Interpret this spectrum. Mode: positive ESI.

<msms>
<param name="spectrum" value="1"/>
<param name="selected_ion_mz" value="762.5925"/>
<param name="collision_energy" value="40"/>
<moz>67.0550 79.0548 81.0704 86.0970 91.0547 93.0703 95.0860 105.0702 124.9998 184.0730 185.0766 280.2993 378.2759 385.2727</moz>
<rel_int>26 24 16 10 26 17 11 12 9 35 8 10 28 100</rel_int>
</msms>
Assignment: Ion formula probably C42H83NO8P+. What was isolated is the M+2 isotope of that ion. Confidence 0.59. The spectrum may be mixed. It comes off at 8.5 min.

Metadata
Source: Mus musculus
Instrument: Thermo Q Exactive Plus Orbitrap
Sample metadata: material: heart; method: positive ion mode, reversed phase C18; genotype: Fgf21 floxed control (wild type); treatment: transverse aortic constriction; time: 3 days post-surgery; surgery: TAC
Study: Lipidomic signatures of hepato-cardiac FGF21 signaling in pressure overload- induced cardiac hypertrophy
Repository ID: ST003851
